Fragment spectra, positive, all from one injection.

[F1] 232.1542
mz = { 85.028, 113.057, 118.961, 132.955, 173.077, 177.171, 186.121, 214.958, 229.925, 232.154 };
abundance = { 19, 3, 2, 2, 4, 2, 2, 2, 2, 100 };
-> Ion formula C11H22NO4+; adduct and structure open. Retention time: 1.7 min.

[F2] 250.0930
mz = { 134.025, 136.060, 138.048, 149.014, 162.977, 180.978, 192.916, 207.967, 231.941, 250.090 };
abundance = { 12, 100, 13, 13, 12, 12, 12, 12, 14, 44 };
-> Ion formula probably C10H12N5O3+. Retention time: 1.7 min.

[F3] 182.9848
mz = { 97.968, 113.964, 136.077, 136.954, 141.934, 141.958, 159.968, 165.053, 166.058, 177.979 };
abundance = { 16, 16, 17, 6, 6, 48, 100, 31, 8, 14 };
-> Likely inorganic or metal-containing ion. Retention time: 0.5 min.

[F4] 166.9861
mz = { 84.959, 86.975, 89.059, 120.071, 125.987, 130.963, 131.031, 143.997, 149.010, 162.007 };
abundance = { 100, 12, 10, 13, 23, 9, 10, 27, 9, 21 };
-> Likely calcium adduct ion: CaC3H6NO3Na+. Retention time: 1.5 min.

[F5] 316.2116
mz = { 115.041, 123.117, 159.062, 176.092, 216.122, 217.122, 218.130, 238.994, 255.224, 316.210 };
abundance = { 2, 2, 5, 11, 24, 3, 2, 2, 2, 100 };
label = ["", "C9H15+", "", "C7H14NO4+", "C10H18NO4+", "C14H17O2+", "", "", "", "C16H30NO5+ (precursor)"]
-> Likely formula C16H29NO5 ([M+H]+, ion C16H30NO5+). Retention time: 1.9 min.
Structure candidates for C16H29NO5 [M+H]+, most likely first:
  COC(=O)CCC(=O)OCCN1C(C)(C)CC(O)CC1(C)C: 0.21
  C=C(CC(=O)OC)OOCCN1C(C)(C)CC(O)CC1(C)C: 0.16
  something else: 0.63

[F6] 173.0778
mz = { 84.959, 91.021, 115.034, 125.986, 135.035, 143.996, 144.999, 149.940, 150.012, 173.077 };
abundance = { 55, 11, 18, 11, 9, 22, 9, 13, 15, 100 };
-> Likely inorganic or metal-containing ion. A better scan would help confirm this. Retention time: 1.1 min.

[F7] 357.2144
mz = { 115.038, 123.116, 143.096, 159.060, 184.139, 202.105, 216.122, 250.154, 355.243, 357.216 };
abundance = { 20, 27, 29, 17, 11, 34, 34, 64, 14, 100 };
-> Low-mass fragments fit 123.116 C9H15+, 115.038 C5H7O3+. No confident formula. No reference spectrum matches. Retention time: 2.2 min.

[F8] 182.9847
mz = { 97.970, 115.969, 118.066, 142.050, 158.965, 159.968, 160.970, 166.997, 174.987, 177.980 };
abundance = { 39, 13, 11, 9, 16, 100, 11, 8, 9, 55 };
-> Likely inorganic or metal-containing ion. Retention time: 1.9 min.

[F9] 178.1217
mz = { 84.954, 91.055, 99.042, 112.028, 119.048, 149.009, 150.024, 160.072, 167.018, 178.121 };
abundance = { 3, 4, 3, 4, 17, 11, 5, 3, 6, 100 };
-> Ion formula C11H16NO+; adduct and structure open. A better scan would help confirm this. Retention time: 1.6 min.

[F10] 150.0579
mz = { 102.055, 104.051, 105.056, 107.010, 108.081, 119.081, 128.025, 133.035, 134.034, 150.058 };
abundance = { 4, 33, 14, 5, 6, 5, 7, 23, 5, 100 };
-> Ion formula C5H12NO2S+; adduct and structure open. A better scan would help confirm this. Retention time: 0.3 min.

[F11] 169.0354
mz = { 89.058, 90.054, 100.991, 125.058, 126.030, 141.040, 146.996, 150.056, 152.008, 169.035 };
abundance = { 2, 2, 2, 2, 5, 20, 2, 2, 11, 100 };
label = ["", "", "", "", "", "C4H5N4O2+", "", "", "", "C5H5N4O3+ (precursor)"]
-> [M+H]+ of C5H4N4O3; best candidate, uncertain: Uric acid, O=c1[nH]c(=O)c2[nH]c(O)nc2[nH]1. A better scan would help confirm this. Retention time: 0.3 min.
Structure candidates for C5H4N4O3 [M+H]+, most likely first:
  Uric acid, O=c1[nH]c(=O)c2[nH]c(O)nc2[nH]1: 0.61
  7-hydroxy-3H-purine-2,6-dione, O=c1[nH]c(=O)c2c(ncn2O)[nH]1: 0.04
  7-oxido-3,7-dihydropurin-7-ium-2,6-dione, O=c1[nH]c2c(c(=O)[nH]1)[NH+]([O-])C=N2: 0.03
  something else: 0.32

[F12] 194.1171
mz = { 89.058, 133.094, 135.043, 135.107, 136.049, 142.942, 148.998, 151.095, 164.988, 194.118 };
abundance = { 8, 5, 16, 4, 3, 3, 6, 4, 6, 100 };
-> Ion formula probably C11H16NO2+. Retention time: 1.6 min.

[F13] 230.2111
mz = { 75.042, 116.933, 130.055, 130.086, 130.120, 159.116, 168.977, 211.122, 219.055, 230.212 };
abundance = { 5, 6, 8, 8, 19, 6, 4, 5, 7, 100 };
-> Ion formula probably C13H28NO2+. Retention time: 1.8 min.

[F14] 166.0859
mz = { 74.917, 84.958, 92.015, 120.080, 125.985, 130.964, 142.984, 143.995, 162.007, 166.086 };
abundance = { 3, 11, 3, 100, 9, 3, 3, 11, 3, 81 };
label = ["", "", "", "C8H10N+ phenylalanine immonium", "", "", "", "", "", "C9H12NO2+ (precursor)"]
-> Phenylalanine, NC(Cc1ccccc1)C(=O)O; C9H11NO2, [M+H]+. No standard was run. Class: Carboxylic acids and derivatives. A better scan would help confirm this. Retention time: 1.0 min.
Structure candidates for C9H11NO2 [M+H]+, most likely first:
  Phenylalanine, NC(Cc1ccccc1)C(=O)O: 0.92
  something else: 0.08

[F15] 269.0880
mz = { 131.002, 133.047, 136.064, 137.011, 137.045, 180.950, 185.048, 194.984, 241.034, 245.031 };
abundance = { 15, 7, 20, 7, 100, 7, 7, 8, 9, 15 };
label = ["", "", "", "", "C5H5N4O+", "", "", "", "", ""]
-> [M+H]+ of C10H12N4O5; a weak lead is Allopurinol riboside, OCC1OC(n2ncc3c(O)ncnc32)C(O)C1O or something close to it. Retention time: 1.0 min.
Structure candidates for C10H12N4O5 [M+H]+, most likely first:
  Allopurinol riboside, OCC1OC(n2ncc3c(O)ncnc32)C(O)C1O: 0.39
  Inosine, O=c1nc[nH]c2c1ncn2C1OC(CO)C(O)C1O: 0.04
  something else: 0.57

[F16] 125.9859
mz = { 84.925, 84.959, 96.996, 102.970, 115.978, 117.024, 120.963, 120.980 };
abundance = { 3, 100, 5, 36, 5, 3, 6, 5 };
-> Likely calcium adduct ion: CaC3H4NO2+. Retention time: 0.9 min.

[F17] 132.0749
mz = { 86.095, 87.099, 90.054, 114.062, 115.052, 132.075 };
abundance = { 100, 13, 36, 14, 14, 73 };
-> Low-mass fragments fit 90.054 C3H8NO2+. No confident formula. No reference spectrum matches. Retention time: 0.4 min.

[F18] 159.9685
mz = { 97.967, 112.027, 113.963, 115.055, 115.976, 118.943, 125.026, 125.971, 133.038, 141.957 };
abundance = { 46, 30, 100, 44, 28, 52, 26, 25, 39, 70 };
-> Ion formula probably C4H2NO4S+. A better scan would help confirm this. Retention time: 0.9 min.

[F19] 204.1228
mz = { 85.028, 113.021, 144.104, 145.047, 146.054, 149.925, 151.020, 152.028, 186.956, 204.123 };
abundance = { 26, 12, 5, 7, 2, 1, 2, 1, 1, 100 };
label = ["C4H5O2+", "", "", "", "", "", "", "", "", "C9H18NO4+ (precursor)"]
-> Ion formula C9H18NO4+; adduct and structure open. A better scan would help confirm this. Retention time: 0.3 min.
Structure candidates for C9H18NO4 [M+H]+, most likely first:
  Acetylcarnitine, CC(=O)OC(CC(=O)O)C[N+](C)(C)C: 0.30
  something else: 0.70

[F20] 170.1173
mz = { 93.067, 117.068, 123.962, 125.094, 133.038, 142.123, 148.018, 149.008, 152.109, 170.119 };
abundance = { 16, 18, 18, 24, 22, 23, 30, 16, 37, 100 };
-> Neutral losses: CH3NO to 125.094. No confident formula. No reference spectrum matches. Retention time: 2.1 min.

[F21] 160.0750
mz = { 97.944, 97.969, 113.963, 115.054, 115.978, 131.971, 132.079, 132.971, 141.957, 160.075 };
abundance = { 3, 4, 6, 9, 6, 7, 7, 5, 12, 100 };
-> Likely formula C10H9NO ([M+H]+, ion C10H10NO+). Retention time: 1.0 min.

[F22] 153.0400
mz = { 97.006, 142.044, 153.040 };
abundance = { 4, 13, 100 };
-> Ion formula probably C5H5N4O2+. A better scan would help confirm this. Retention time: 0.5 min.

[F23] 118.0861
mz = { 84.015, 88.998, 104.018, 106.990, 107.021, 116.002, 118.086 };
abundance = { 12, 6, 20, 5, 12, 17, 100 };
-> Ion formula probably C5H12NO2+. Retention time: 1.5 min.

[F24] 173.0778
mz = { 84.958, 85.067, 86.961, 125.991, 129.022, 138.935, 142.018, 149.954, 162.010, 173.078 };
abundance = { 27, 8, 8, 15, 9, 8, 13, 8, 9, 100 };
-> Likely inorganic or metal-containing ion. A better scan would help confirm this. Retention time: 0.5 min.

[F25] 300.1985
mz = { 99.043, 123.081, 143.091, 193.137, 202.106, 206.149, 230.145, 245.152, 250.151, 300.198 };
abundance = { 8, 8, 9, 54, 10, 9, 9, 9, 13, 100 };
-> Low-mass fragments fit 123.081 C8H11O+. No confident formula. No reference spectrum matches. Retention time: 2.0 min.

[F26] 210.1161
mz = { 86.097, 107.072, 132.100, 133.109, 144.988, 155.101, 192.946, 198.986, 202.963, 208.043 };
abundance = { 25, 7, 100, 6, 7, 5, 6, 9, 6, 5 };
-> Low-mass fragments fit 86.097 C5H12N+. Possible markers: 86.097 (leucine or isoleucine immonium). Ranked ion formulas (unconfirmed): C8H20NO3S+ (score 0.21, explains 48%). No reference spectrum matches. Retention time: 0.6 min.

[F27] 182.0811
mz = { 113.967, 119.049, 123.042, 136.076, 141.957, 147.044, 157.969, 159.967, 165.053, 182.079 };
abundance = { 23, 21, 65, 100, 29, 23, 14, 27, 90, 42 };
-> Neutral losses: NH3 to 165.053, H2O + NH3 to 147.044, CH2O2 to 136.076. Ranked ion formulas (unconfirmed): C9H12NO3+ (score 0.94, explains 42%). The first would be C9H11NO3 as [M+H]+. Under C9H12NO3+: assigned ions: 165.053 C9H9O3+, 147.044 C9H7O2+, 136.076 C8H10NO+, 123.042 C7H7O2+, 119.049 C8H7O+. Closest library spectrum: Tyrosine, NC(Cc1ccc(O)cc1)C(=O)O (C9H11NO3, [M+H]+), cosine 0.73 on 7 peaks; too weak to name it. Retention time: 0.3 min.

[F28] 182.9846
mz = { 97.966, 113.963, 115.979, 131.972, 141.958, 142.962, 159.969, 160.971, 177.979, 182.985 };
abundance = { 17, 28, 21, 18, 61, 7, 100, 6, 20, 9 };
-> Likely inorganic or metal-containing ion. Retention time: 1.3 min.

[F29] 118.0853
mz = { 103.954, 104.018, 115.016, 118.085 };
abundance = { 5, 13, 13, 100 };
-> Ion formula probably C5H12NO2+. A better scan would help confirm this. Retention time: 2.3 min.

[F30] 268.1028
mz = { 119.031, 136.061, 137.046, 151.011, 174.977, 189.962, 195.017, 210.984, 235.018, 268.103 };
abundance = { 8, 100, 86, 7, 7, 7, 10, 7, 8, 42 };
label = ["", "C5H6N5+", "C5H5N4O+", "", "", "", "", "", "", "C10H14N5O4+ (precursor)"]
-> Likely formula C10H13N5O4 ([M+H]+, ion C10H14N5O4+). A better scan would help confirm this. Retention time: 0.8 min.
Structure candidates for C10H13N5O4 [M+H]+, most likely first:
  Adenosine, Nc1ncnc2c1ncn2C1OC(CO)C(O)C1O: 0.18
  something else: 0.82

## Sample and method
Organism: Mus musculus
Mass spectrometer: maXis
Sample metadata: health: autism spectrum disorder model
Title: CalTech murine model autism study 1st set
